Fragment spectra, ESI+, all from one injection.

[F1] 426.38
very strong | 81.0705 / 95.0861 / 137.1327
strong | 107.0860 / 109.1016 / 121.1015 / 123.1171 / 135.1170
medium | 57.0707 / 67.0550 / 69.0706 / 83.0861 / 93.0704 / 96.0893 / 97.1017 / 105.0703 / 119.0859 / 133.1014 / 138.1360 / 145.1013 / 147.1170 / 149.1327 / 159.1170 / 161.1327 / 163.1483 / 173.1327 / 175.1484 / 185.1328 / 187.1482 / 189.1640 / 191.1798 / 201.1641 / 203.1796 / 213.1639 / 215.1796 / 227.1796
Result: Low-mass fragments fit 173.1327 C13H17+, 163.1483 C12H19+, 161.1327 C12H17+, 159.1170 C12H15+, 149.1327 C11H17+, 147.1170 C11H15+, 145.1013 C11H13+, 137.1327 C10H17+, 119.0859 C9H11+, 109.1016 C8H13+, 107.0860 C8H11+, 105.0703 C8H9+, 97.1017 C7H13+, 95.0861 C7H11+, 93.0704 C7H9+, 83.0861 C6H11+, 81.0705 C6H9+, 69.0706 C5H9+, 67.0550 C5H7+. It comes off at 6.9 min.

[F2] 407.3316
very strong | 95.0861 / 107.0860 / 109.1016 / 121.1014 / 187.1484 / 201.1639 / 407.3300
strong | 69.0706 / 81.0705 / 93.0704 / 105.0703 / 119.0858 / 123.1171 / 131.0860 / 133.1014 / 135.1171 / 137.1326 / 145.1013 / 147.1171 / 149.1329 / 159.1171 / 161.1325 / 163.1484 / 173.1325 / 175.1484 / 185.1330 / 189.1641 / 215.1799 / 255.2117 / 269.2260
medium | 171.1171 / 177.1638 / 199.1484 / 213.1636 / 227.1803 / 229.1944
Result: Low-mass fragments fit 173.1325 C13H17+, 171.1171 C13H15+, 163.1484 C12H19+, 161.1325 C12H17+, 159.1171 C12H15+, 149.1329 C11H17+, 147.1171 C11H15+, 145.1013 C11H13+, 137.1326 C10H17+, 131.0860 C10H11+, 119.0858 C9H11+, 109.1016 C8H13+, 107.0860 C8H11+, 105.0703 C8H9+, 95.0861 C7H11+, 93.0704 C7H9+, 81.0705 C6H9+, 69.0706 C5H9+. It comes off at 6.9 min.

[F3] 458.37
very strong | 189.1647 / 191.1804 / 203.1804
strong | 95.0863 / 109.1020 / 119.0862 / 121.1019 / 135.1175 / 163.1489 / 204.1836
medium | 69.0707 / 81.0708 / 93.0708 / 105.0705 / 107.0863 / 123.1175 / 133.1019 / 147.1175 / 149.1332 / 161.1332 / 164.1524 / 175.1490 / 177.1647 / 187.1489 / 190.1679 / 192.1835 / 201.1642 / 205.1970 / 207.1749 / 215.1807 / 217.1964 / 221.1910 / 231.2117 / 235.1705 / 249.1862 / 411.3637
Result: Tentative composition C30H49O3+. The selected precursor is its M+1 isotope peak. Confidence 0.81. It comes off at 6.8 min.

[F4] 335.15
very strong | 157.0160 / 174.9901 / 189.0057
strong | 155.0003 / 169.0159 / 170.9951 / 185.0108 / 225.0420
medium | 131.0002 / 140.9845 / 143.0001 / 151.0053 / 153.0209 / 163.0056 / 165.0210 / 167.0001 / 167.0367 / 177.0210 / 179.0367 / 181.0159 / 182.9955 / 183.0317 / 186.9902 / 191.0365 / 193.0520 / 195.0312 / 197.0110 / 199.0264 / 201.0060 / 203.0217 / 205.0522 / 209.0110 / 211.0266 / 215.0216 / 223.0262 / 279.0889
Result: Reads as nickel adduct ion (NiC16H27N3O+). Confidence 0.84. It comes off at 6.9 min.

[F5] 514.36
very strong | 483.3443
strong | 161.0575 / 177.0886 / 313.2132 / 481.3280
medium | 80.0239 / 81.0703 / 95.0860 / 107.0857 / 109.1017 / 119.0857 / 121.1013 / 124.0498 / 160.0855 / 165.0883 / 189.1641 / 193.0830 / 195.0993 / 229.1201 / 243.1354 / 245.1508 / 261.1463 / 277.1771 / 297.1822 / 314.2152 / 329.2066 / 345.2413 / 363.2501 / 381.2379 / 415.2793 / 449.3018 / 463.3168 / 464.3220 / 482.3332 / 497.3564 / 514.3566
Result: Tentative composition C32H49O5+. The selected precursor is its M+1 isotope peak. It comes off at 6.9 min.

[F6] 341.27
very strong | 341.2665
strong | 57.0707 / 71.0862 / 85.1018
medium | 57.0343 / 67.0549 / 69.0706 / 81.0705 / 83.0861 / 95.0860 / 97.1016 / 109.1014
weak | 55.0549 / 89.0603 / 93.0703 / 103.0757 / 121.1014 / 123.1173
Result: Low-mass fragments fit 109.1014 C8H13+, 103.0757 C5H11O2+, 97.1016 C7H13+, 95.0860 C7H11+, 93.0703 C7H9+, 89.0603 C4H9O2+, 85.1018 C6H13+, 83.0861 C6H11+, 81.0705 C6H9+, 71.0862 C5H11+, 69.0706 C5H9+, 67.0549 C5H7+, 55.0549 C4H7+. It comes off at 6.8 min.

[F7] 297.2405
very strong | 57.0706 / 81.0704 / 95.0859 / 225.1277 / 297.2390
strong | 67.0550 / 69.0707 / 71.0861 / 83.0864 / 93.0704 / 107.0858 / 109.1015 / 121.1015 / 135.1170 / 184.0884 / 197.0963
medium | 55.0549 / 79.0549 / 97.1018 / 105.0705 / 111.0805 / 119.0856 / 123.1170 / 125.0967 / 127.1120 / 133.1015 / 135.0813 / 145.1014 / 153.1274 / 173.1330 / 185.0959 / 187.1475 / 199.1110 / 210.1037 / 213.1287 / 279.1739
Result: Low-mass fragments fit 153.1274 C10H17O+, 111.0805 C7H11O+, 97.1018 C7H13+, 95.0859 C7H11+, 93.0704 C7H9+, 81.0704 C6H9+, 79.0549 C6H7+, 71.0861 C5H11+, 67.0550 C5H7+, 55.0549 C4H7+. It comes off at 6.8 min.

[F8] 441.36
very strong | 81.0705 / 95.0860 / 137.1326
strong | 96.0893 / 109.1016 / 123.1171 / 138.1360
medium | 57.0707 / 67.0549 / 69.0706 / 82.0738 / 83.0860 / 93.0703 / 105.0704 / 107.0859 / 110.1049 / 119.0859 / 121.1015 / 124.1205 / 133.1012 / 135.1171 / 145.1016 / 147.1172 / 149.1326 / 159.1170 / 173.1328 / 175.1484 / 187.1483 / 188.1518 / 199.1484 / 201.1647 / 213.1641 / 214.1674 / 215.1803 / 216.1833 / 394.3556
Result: Low-mass fragments fit 173.1328 C13H17+, 159.1170 C12H15+, 149.1326 C11H17+, 147.1172 C11H15+, 145.1016 C11H13+, 137.1326 C10H17+, 119.0859 C9H11+, 109.1016 C8H13+, 107.0859 C8H11+, 105.0704 C8H9+, 95.0860 C7H11+, 93.0703 C7H9+, 83.0860 C6H11+, 81.0705 C6H9+, 69.0706 C5H9+, 67.0549 C5H7+. It comes off at 6.9 min.

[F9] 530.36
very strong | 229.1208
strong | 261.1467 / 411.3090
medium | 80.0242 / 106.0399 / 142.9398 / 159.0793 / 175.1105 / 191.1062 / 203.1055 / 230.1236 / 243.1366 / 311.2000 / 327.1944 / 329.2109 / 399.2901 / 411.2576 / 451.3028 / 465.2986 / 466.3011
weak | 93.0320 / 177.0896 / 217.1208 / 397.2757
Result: Low-mass fragments fit 106.0399 C5H4N3+, 80.0242 C3H2N3+. It comes off at 6.8 min.

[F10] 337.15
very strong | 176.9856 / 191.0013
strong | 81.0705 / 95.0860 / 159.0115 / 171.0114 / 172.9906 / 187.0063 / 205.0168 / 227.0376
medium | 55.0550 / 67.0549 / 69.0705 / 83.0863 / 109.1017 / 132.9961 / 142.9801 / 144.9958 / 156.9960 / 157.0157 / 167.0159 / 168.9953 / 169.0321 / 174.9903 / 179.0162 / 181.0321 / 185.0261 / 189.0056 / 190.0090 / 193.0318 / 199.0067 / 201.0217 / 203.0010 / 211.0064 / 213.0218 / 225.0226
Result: Low-mass fragments fit 109.1017 C8H13+, 95.0860 C7H11+, 83.0863 C6H11+, 81.0705 C6H9+, 69.0705 C5H9+, 67.0549 C5H7+. It comes off at 6.9 min.

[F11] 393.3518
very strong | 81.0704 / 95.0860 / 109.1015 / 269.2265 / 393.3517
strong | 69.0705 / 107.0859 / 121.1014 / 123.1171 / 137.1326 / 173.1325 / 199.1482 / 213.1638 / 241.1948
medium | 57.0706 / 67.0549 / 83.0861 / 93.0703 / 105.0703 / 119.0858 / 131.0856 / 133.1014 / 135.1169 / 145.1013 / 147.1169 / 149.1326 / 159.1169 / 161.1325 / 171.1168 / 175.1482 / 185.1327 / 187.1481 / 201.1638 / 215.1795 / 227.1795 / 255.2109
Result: Low-mass fragments fit 173.1325 C13H17+, 171.1168 C13H15+, 161.1325 C12H17+, 159.1169 C12H15+, 149.1326 C11H17+, 147.1169 C11H15+, 145.1013 C11H13+, 137.1326 C10H17+, 131.0856 C10H11+, 119.0858 C9H11+, 109.1015 C8H13+, 107.0859 C8H11+, 105.0703 C8H9+, 95.0860 C7H11+, 93.0703 C7H9+, 83.0861 C6H11+, 81.0704 C6H9+, 69.0705 C5H9+, 67.0549 C5H7+, 57.0706 C4H9+. It comes off at 6.9 min.

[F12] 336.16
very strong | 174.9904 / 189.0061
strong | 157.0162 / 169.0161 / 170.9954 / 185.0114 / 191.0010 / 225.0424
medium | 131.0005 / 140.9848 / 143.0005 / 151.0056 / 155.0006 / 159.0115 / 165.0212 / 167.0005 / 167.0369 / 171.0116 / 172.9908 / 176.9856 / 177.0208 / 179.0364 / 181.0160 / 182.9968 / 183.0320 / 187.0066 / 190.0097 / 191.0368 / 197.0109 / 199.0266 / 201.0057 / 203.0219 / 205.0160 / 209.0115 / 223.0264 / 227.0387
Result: Reads as metal adduct ion. Confidence 0.64. It comes off at 6.9 min.

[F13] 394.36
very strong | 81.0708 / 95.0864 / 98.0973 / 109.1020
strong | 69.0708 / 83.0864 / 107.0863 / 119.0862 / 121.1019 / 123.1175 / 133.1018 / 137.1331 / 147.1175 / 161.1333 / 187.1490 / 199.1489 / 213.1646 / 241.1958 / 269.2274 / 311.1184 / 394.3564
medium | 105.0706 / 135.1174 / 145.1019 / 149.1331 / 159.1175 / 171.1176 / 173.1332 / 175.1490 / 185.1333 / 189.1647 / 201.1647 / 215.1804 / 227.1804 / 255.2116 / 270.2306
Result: Low-mass fragments fit 173.1332 C13H17+, 171.1176 C13H15+, 161.1333 C12H17+, 159.1175 C12H15+, 149.1331 C11H17+, 147.1175 C11H15+, 145.1019 C11H13+, 137.1331 C10H17+, 119.0862 C9H11+, 109.1020 C8H13+, 107.0863 C8H11+, 105.0706 C8H9+, 98.0973 C6H12N+, 95.0864 C7H11+. It comes off at 6.8 min.

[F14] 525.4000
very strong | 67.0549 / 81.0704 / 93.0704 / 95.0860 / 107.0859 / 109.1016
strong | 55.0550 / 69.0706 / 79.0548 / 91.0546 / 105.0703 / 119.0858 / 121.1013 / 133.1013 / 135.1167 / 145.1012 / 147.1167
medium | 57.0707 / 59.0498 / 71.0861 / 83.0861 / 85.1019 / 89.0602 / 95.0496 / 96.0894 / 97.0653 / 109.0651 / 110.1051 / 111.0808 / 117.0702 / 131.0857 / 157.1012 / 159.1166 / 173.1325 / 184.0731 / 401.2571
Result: Low-mass fragments fit 173.1325 C13H17+, 159.1166 C12H15+, 157.1012 C12H13+, 147.1167 C11H15+, 145.1012 C11H13+, 131.0857 C10H11+, 119.0858 C9H11+, 117.0702 C9H9+, 111.0808 C7H11O+, 109.1016 C8H13+, 109.0651 C7H9O+, 107.0859 C8H11+, 105.0703 C8H9+, 97.0653 C6H9O+, 95.0860 C7H11+, 95.0496 C6H7O+, 93.0704 C7H9+, 91.0546 C7H7+, 89.0602 C4H9O2+, 85.1019 C6H13+, 83.0861 C6H11+, 81.0704 C6H9+, 79.0548 C6H7+, 71.0861 C5H11+, 69.0706 C5H9+, 67.0549 C5H7+, 59.0498 C3H7O+. It comes off at 6.8 min.

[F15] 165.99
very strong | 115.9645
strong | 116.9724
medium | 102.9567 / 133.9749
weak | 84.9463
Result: Reads as inorganic or metal-containing ion. Confidence 0.80. It comes off at 6.9 min.

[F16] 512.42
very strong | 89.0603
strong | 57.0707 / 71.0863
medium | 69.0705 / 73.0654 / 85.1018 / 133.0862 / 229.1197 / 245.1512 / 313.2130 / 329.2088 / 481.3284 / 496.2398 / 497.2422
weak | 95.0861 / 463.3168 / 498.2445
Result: Low-mass fragments fit 89.0603 C4H9O2+, 85.1018 C6H13+, 73.0654 C4H9O+, 71.0863 C5H11+, 69.0705 C5H9+. It comes off at 6.8 min.

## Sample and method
Source: Euphorbiaceae
Mass spectrometer: Q-Exactive Plus
Preparation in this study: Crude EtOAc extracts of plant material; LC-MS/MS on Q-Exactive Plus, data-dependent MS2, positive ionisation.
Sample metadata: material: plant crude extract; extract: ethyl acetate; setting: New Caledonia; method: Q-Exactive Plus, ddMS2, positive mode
Study: New Caledonian Euphorbiaceae part2
